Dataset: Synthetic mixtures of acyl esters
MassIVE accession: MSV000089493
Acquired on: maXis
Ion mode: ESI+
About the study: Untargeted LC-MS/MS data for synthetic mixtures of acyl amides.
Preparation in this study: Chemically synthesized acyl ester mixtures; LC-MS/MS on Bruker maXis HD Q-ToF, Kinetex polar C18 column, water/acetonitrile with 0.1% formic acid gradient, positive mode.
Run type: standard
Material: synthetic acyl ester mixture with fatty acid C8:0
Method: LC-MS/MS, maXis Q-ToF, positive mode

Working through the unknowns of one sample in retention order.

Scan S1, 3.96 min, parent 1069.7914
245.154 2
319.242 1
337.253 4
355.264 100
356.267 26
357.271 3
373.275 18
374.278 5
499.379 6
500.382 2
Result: Best ion formula, uncertain: C64H109O12+.
Peaks: m/z 355.264 C24H35O2+ | m/z 373.275 C24H37O3+ | m/z 499.379 C32H51O4+

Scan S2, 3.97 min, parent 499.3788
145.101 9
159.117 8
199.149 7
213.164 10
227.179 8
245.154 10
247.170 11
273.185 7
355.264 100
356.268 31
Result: Likely formula C32H54O6 ([M+H-2H2O]+, ion C32H51O4+). Class: Steroids and steroid derivatives.
Chance of each structure for C32H54O6 [M+H-2H2O]+: CCCCCCCC(=O)OC1CCC2(C)C(C1)CC(O)C1C2CC(O)C2(C)C(C(C)CCC(=O)O)CCC12, p=0.13 | not listed, p=0.87
Peaks: m/z 145.101 C11H13+ | m/z 159.117 C12H15+ | m/z 199.149 C15H19+ | m/z 213.164 C16H21+ | m/z 227.179 C17H23+ | m/z 245.154 C16H21O2+ | m/z 273.185 C18H25O2+ | m/z 355.264 C24H35O2+

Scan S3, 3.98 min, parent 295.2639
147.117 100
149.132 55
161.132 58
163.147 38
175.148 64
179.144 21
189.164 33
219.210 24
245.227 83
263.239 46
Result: The ion is C19H35O2+. This scan alone may not settle the call.
Peaks: m/z 147.117 C11H15+ | m/z 149.132 C11H17+ | m/z 161.132 C12H17+ | m/z 163.147 C12H19+ | m/z 219.210 C16H27+ | m/z 245.227 C18H29+

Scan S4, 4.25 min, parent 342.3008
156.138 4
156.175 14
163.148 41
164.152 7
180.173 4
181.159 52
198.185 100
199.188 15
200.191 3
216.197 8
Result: Tentatively 12-(octanoylamino)dodecanoic acid, CCCCCCCC(=O)NCCCCCCCCCCCC(=O)O or a related isomer (C20H39NO3, [M+H]+).
Chance of each structure for C20H39NO3 [M+H]+: 12-(octanoylamino)dodecanoic acid, CCCCCCCC(=O)NCCCCCCCCCCCC(=O)O, p=0.67 | not listed, p=0.33
Peaks: m/z 156.138 C9H18NO+ | m/z 156.175 C10H22N+ | m/z 163.148 C12H19+ | m/z 181.159 C12H21O+ | m/z 198.185 C12H24NO+

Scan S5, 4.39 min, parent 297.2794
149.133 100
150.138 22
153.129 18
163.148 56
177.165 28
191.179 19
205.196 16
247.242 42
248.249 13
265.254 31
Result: Likely formula C19H36O2 ([M+H]+, ion C19H37O2+). Class: Fatty Acyls. This scan alone may not settle the call.
Peaks: m/z 149.133 C11H17+ | m/z 163.148 C12H19+ | m/z 247.242 C18H31+

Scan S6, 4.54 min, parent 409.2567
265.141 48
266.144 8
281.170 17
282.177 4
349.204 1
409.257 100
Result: Likely formula C21H38O6 ([M+Na]+, ion C21H38NaO6+).
Peaks: m/z 265.141 C13H22NaO4+ | m/z 409.257 precursor

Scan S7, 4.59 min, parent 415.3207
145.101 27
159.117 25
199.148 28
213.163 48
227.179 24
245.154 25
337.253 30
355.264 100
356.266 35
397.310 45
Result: Tentatively CC(C)OC(=O)CCC(C)C1CCC2C3C(O)CC4CC(O)CCC4(C)C3CC(O)C12C or a related isomer (C27H46O5, [M+H-2H2O]+).
Chance of each structure for C27H46O5 [M+H-2H2O]+: CC(C)OC(=O)CCC(C)C1CCC2C3C(O)CC4CC(O)CCC4(C)C3CC(O)C12C, p=0.39 | CCCOC(=O)CCC(C)C1CCC2C3C(O)CC4CC(O)CCC4(C)C3CC(O)C12C, p=0.12 | CC(C)OC1CCC2(C)C(C1)CC(O)C1C2CC(O)C2(C)C(C(C)CCC(=O)O)CCC12, p=0.06 | not listed, p=0.43
Peaks: m/z 145.101 C11H13+ | m/z 159.117 C12H15+ | m/z 199.148 C15H19+ | m/z 213.163 C16H21+ | m/z 227.179 C17H23+ | m/z 245.154 C16H21O2+ | m/z 337.253 C24H33O+ | m/z 355.264 C24H35O2+ | m/z 397.310 C27H41O2+

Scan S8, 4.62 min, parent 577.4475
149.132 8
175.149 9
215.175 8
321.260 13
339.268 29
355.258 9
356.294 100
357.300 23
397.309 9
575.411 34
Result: Best ion formula, uncertain: C36H57N4O2+.
Peaks: m/z 149.132 C11H17+ | m/z 215.175 C11H23N2O2+ | m/z 339.268 C24H35O+ | m/z 356.294 C24H38NO+

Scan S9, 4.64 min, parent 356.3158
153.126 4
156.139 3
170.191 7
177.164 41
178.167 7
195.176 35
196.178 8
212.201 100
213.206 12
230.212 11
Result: [M+H]+ of C21H41NO3; probably 13-(octanoylamino)tridecanoic acid, CCCCCCCC(=O)NCCCCCCCCCCCCC(=O)O or a near isomer. Class: Fatty Acyls.
Chance of each structure for C21H41NO3 [M+H]+: 13-(octanoylamino)tridecanoic acid, CCCCCCCC(=O)NCCCCCCCCCCCCC(=O)O, p=0.72 | not listed, p=0.28
Peaks: m/z 177.164 C13H21+ | m/z 212.201 C13H26NO+

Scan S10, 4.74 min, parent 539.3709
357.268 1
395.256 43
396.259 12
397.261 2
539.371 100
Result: Likely formula C32H52O5 ([M+Na]+, ion C32H52NaO5+).
Chance of each structure for C32H52O5 [M+Na]+: CCCCCCCC(=O)OC1CCC2(C)C(CCC3C2CC(=O)C2(C)C(C(C)CCC(=O)O)CCC32)C1 (in silico), p=0.15 | not listed, p=0.85
Peaks: m/z 395.256 C24H36NaO3+ | m/z 539.371 precursor

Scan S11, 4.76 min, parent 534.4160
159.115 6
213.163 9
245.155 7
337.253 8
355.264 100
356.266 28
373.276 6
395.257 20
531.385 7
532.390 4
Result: Best ion formula, uncertain: C32H56NO5+. Some main peaks are unassigned, so the spectrum may be mixed.

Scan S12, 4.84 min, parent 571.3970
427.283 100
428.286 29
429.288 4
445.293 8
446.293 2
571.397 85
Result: Likely formula C33H56O6 ([M+Na]+, ion C33H56NaO6+). This scan alone may not settle the call.
Peaks: m/z 427.283 C25H40NaO4+ | m/z 571.397 precursor

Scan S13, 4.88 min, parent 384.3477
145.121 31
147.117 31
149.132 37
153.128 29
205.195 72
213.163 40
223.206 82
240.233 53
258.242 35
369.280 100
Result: The ion is C23H46NO3+.

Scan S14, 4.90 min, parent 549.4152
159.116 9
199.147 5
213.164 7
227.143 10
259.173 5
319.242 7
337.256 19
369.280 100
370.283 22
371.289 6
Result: The ion is C33H57O6+. This scan alone may not settle the call. Some main peaks are unassigned, so the spectrum may be mixed.

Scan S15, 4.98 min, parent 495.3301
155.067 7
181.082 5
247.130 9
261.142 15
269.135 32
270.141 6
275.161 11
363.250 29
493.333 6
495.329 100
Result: Best ion formula, uncertain: C26H48NaO7+.

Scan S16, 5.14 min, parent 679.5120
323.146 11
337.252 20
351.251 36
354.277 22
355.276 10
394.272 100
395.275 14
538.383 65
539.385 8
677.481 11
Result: Not annotated.

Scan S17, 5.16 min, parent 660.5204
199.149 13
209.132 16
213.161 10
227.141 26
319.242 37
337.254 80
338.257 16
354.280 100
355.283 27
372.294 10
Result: Best ion formula, uncertain: C40H70NO6+.

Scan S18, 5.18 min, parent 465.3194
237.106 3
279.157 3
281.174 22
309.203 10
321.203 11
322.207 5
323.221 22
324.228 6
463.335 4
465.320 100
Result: Best ion formula, uncertain: C25H46NaO6+.
Peaks: m/z 279.157 C14H24NaO4+ | m/z 281.174 C16H25O4+ | m/z 309.203 C16H30NaO4+ | m/z 321.203 C17H30NaO4+ | m/z 323.221 C19H31O4+ | m/z 465.320 precursor

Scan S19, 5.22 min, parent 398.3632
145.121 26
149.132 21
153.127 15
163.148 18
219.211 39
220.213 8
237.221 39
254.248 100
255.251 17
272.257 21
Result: Tentatively [(3R)-1-amino-1-oxotetradecan-3-yl] decanoate, CCCCCCCCCCCC(CC(N)=O)OC(=O)CCCCCCCCC or a related isomer (C24H47NO3, [M+H]+). Class: Fatty Acyls.
Peaks: m/z 149.132 C11H17+ | m/z 153.127 C10H17O+ | m/z 163.148 C12H19+ | m/z 237.221 C16H29O+ | m/z 254.248 C16H32NO+ | m/z 272.257 C16H34NO2+

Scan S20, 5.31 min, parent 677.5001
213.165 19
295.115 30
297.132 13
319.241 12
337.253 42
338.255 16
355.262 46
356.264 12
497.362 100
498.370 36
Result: Best ion formula, uncertain: C40H69O8+. This ion alone may not settle the call.

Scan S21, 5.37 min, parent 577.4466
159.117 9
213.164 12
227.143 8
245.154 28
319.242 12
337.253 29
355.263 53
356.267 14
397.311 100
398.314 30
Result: Likely formula C35H60O6 ([M+H]+, ion C35H61O6+). Some main peaks are unassigned, so the spectrum may be mixed.

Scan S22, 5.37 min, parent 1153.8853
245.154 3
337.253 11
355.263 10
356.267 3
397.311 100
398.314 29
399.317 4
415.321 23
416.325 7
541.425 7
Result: Best ion formula, uncertain: C70H121O12+.
Peaks: m/z 337.253 C24H33O+ | m/z 355.263 C24H35O2+ | m/z 397.311 C27H41O2+ | m/z 415.321 C27H43O3+

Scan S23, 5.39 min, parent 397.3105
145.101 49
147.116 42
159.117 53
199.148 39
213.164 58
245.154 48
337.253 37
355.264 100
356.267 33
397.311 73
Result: Best ion formula, uncertain: C27H41O2+.
Peaks: m/z 145.101 C11H13+ | m/z 147.116 C11H15+ | m/z 159.117 C12H15+ | m/z 199.148 C15H19+ | m/z 213.164 C16H21+ | m/z 245.154 C16H21O2+ | m/z 337.253 C24H33O+ | m/z 355.264 C24H35O2+ | m/z 397.311 precursor

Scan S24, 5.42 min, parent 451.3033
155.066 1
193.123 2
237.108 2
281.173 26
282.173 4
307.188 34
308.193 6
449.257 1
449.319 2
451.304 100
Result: Likely formula C24H44O6 ([M+Na]+, ion C24H44NaO6+).
Chance of each structure for C24H44O6 [M+Na]+: Triheptanoin, CCCCCCC(=O)OCC(COC(=O)CCCCCC)OC(=O)CCCCCC, p=0.18 | not listed, p=0.82
Peaks: m/z 193.123 C12H17O2+ | m/z 281.173 C14H26NaO4+ | m/z 307.188 C16H28NaO4+ | m/z 451.304 precursor

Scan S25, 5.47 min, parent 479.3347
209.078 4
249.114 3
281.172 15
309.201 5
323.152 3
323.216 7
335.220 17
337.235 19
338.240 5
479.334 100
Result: Best ion formula, uncertain: C26H48NaO6+.
Peaks: m/z 209.078 C9H14NaO4+ | m/z 281.172 C14H26NaO4+ | m/z 335.220 C18H32NaO4+ | m/z 337.235 C18H34NaO4+ | m/z 479.334 precursor

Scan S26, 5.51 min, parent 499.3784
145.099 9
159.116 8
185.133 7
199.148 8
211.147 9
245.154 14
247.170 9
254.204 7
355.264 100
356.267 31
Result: Likely formula C32H54O6 ([M+H-2H2O]+, ion C32H51O4+). Class: Steroids and steroid derivatives.
Chance of each structure for C32H54O6 [M+H-2H2O]+: CCCCCCCC(=O)OC1CCC2(C)C(C1)CC(O)C1C2CC(O)C2(C)C(C(C)CCC(=O)O)CCC12, p=0.17 | not listed, p=0.83
Peaks: m/z 159.116 C12H15+ | m/z 185.133 C14H17+ | m/z 199.148 C15H19+ | m/z 211.147 C16H19+ | m/z 245.154 C16H21O2+ | m/z 247.170 C16H23O2+ | m/z 355.264 C24H35O2+

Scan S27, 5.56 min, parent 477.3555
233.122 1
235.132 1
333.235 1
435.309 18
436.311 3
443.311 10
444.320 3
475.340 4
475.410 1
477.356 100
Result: Likely formula C27H50O5 ([M+Na]+, ion C27H50NaO5+). This ion alone may not settle the call.
Peaks: m/z 235.132 C14H19O3+ | m/z 435.309 C24H44NaO5+ | m/z 477.356 precursor

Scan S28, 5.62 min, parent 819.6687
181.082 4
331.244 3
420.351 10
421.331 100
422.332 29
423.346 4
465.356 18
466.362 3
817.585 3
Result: [2M+Na]+ of C24H46O4; probably 3-dodecanoyloxydodecanoic acid, CCCCCCCCCCCC(=O)OC(CCCCCCCCC)CC(=O)O or a near isomer. Class: Fatty Acyls. This ion alone may not settle the call.
Peaks: m/z 421.331 C26H45O4+

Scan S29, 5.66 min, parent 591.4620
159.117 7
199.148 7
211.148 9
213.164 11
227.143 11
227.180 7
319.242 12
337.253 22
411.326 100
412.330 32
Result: Best ion formula, uncertain: C36H63O6+. Some main peaks are unassigned, so the spectrum may be mixed.

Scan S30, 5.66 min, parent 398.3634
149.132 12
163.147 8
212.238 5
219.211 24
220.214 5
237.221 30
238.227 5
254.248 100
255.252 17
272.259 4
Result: Tentatively [(3R)-1-amino-1-oxotetradecan-3-yl] decanoate, CCCCCCCCCCCC(CC(N)=O)OC(=O)CCCCCCCCC or a related isomer (C24H47NO3, [M+H]+). Class: Fatty Acyls.
Peaks: m/z 149.132 C11H17+ | m/z 163.147 C12H19+ | m/z 212.238 C14H30N+ | m/z 237.221 C16H29O+ | m/z 254.248 C16H32NO+ | m/z 272.259 C16H34NO2+
